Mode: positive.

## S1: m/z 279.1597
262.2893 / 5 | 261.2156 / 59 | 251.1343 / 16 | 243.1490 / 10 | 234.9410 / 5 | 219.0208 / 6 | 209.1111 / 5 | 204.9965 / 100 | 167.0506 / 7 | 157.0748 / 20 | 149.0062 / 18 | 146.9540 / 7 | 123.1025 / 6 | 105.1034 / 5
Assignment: Composition C16H23O4+; not identified further. This scan alone may not settle the call. Some main peaks are unassigned, so the spectrum may be mixed. Observed at 551 s.

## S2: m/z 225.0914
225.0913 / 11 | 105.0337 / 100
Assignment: C15H13O2+; most likely C15H12O2 as [M+H]+. No structure assigned. Estimated probability 0.86. Observed at 548 s.
Peaks: 225.0913 C15H13O2+ (precursor); 105.0337 C7H5O+
Structure candidates for C15H12O2 [M+H]+, most likely first: Dibenzoylmethane, O=C(CC(=O)c1ccccc1)c1ccccc1: 0.29; phenyl-(3-phenyloxiran-2-yl)methanone, O=C(c1ccccc1)C1OC1c1ccccc1: 0.04; something else: 0.67

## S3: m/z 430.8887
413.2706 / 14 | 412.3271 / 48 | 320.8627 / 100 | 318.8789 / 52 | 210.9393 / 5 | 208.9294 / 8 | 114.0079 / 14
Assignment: Likely inorganic or metal-containing ion. This scan alone may not settle the call. Estimated probability 0.78. Observed at 544 s.

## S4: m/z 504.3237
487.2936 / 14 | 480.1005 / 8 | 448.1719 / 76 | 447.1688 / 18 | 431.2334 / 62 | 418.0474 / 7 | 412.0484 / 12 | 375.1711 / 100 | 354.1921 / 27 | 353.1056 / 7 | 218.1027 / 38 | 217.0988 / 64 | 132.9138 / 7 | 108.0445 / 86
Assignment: Ion formula probably C29H47NO4P+. Estimated probability 0.65. Observed at 593 s.
Peaks: 431.2334 C25H36O4P+ (loss of C4H11N); 375.1711 C21H28O4P+; 217.0988 C10H18O3P+

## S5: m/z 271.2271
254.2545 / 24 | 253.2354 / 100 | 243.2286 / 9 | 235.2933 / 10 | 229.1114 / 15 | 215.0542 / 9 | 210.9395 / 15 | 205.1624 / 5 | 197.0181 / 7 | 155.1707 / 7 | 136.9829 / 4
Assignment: Ion formula probably C16H31O3+. This ion alone may not settle the call. Some main peaks are unassigned, so the spectrum may be mixed. Observed at 574 s.

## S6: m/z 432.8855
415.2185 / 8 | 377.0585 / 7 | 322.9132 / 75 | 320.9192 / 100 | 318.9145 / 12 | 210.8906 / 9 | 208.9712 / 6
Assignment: Likely inorganic or metal-containing ion. Estimated probability 0.80. Observed at 564 s.

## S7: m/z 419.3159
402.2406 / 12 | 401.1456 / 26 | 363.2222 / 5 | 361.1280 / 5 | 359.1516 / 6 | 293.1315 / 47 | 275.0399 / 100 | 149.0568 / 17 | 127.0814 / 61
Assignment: Ion formula probably C26H43O4+. Some main peaks are unassigned, so the spectrum may be mixed. Observed at 462 s.

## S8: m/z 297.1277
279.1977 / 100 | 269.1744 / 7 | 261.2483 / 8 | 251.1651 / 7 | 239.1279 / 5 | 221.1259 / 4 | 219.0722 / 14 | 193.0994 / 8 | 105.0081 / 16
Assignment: Composition C22H17O+; not identified further. This scan alone may not settle the call. Some main peaks are unassigned, so the spectrum may be mixed. Observed at 523 s.

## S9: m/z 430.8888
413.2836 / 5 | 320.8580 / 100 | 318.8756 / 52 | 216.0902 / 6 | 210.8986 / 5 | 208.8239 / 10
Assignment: Likely inorganic or metal-containing ion. Estimated probability 0.80. Observed at 455 s.

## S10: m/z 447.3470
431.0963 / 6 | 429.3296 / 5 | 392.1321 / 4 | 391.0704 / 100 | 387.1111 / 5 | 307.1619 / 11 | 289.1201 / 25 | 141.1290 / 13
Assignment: Ion formula probably C28H47O4+. This scan alone may not settle the call. Some main peaks are unassigned, so the spectrum may be mixed. Observed at 527 s.

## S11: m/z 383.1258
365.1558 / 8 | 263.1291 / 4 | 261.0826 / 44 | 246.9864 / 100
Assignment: Ion formula probably C23H20NaO4+. This scan alone may not settle the call. Some main peaks are unassigned, so the spectrum may be mixed. Observed at 517 s.

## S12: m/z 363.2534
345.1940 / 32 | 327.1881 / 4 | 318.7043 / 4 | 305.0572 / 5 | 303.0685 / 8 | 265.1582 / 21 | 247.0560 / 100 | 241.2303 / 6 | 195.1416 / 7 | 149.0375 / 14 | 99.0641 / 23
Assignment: Ion formula probably C22H35O4+. Some main peaks are unassigned, so the spectrum may be mixed. Observed at 569 s.

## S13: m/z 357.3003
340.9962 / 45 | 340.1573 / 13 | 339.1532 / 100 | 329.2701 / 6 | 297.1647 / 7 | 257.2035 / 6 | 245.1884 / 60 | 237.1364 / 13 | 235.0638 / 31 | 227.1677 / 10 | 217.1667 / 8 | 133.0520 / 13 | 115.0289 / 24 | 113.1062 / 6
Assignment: Composition C21H41O4+; not identified further. This scan alone may not settle the call. Some main peaks are unassigned, so the spectrum may be mixed. Observed at 508 s.

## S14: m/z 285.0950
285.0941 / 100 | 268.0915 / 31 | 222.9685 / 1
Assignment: Formula candidates: C17H17O2S+, score 0.40; C11H18NaO7+, score 0.22. Observed at 477 s.

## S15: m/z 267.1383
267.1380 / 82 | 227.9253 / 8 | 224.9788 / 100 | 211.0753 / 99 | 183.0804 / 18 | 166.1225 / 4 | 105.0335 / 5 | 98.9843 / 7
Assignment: C18H19O2+; most likely C18H18O2 as [M+H]+. No structure assigned. Estimated probability 0.79. Observed at 591 s.
Peaks: 267.1380 C18H19O2+ (precursor); 211.0753 C14H11O2+ (loss of C4H8); 183.0804 C13H11O+ (loss of C5H8O); 105.0335 C7H5O+

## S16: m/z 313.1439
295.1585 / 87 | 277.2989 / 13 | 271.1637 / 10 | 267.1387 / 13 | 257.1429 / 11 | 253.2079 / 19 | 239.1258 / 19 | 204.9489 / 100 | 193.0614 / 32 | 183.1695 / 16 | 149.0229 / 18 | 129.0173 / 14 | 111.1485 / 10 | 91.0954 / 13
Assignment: Ion formula probably C19H21O4+. Some main peaks are unassigned, so the spectrum may be mixed. Observed at 460 s.

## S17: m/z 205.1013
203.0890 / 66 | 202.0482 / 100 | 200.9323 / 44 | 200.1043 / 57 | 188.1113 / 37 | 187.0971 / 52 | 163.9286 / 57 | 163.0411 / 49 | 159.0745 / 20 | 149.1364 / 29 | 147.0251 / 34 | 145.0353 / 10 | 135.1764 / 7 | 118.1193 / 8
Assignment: Ion formula probably C16H13+. This ion alone may not settle the call. Some main peaks are unassigned, so the spectrum may be mixed. Observed at 503 s.

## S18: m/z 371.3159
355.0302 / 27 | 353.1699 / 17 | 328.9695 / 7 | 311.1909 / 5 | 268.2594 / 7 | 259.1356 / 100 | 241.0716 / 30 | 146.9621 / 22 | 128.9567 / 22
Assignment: Composition C22H43O4+; not identified further. This scan alone may not settle the call. Some main peaks are unassigned, so the spectrum may be mixed. Observed at 518 s.

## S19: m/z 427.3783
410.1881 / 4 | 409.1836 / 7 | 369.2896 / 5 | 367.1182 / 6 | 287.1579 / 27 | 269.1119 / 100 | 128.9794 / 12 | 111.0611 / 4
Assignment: Composition C26H51O4+; not identified further. This scan alone may not settle the call. Some main peaks are unassigned, so the spectrum may be mixed. Observed at 464 s.

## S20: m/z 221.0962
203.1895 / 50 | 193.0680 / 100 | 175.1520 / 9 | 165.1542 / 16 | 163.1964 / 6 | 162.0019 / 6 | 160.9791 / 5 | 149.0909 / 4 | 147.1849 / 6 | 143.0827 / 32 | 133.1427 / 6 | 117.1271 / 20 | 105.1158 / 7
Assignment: Composition C16H13O+; not identified further. This scan alone may not settle the call. Some main peaks are unassigned, so the spectrum may be mixed. Observed at 513 s.

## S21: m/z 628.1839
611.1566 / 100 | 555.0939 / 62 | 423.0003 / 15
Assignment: Formula candidates: C22H34N3O18+, score 0.70; C34H30NO11+, score 0.23. If C22H34N3O18+: fragments: 611.1566 C22H31N2O18+, 555.0939 C18H23N2O18+, 423.0003 C8H11N2O18+. Precursor loses NH3 to 611.1566. Observed at 490 s.

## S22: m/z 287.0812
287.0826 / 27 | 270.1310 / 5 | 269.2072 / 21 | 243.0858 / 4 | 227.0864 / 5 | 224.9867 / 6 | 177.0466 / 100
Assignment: No annotation. Observed at 476 s.

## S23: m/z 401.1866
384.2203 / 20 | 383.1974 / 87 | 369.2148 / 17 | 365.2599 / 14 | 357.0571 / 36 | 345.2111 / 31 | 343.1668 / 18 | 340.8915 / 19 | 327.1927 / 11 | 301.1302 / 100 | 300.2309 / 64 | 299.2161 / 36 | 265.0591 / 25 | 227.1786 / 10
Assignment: Ion formula probably C25H25N2O3+. This scan alone may not settle the call. Some main peaks are unassigned, so the spectrum may be mixed. Observed at 522 s.

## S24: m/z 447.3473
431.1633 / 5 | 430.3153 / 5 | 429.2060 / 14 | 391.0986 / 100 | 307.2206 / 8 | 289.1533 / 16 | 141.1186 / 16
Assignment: Ion formula probably C28H47O4+. This scan alone may not settle the call. Some main peaks are unassigned, so the spectrum may be mixed. Observed at 453 s.

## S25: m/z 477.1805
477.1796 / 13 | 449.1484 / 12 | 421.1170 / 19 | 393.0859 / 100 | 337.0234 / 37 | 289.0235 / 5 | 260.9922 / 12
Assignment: Formula candidates: C21H33O10S+, score 0.50. Top candidate: [M+H]+ of C21H32O10S. If C21H33O10S+: assigned ions: 449.1484 C19H29O10S+, 421.1170 C17H25O10S+, 393.0859 C15H21O10S+, 337.0234 C11H13O10S+, 289.0235 C7H13O10S+, 260.9922 C5H9O10S+. Precursor loses C2H4 to 449.1484, C4H8 to 421.1170. Observed at 538 s.

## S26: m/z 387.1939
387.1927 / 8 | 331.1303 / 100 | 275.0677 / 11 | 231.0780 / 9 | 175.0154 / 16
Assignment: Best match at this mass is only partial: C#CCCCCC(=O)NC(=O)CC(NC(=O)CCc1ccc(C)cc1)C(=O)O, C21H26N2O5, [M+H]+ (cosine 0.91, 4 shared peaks). Formula candidates: C19H32O6P+, score 0.49. Precursor loses C4H8 to 331.1303. Observed at 480 s.

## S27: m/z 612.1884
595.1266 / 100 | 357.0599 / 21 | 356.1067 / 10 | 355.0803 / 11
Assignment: Likely siloxane background ion. This scan alone may not settle the call. Estimated probability 0.93. Observed at 589 s.

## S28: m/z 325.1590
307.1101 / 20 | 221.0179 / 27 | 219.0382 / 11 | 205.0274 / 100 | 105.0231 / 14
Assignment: Composition C24H21O+; not identified further. This scan alone may not settle the call. Some main peaks are unassigned, so the spectrum may be mixed. Observed at 511 s.

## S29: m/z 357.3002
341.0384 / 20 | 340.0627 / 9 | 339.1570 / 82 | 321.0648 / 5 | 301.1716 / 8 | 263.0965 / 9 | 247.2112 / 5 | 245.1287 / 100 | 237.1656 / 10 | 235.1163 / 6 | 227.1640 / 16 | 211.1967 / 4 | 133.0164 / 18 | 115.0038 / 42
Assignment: Ion formula probably C21H41O4+. This scan alone may not settle the call. Some main peaks are unassigned, so the spectrum may be mixed. Observed at 576 s.

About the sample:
Source: Homo sapiens
Acquired on: LTQ Orbitrap Velos
Preparation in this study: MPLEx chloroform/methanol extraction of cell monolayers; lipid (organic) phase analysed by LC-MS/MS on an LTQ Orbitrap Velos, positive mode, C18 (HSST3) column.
Run details: treatment: mock infection; time: 0 h; material: cultured lung cells, lipid extract; method: lipidomics LC-MS/MS, positive mode, C18 column, LTQ Orbitrap Velos; extract: MPLEx chloroform/methanol, organic phase (lipids); strain: Calu-3
Dataset: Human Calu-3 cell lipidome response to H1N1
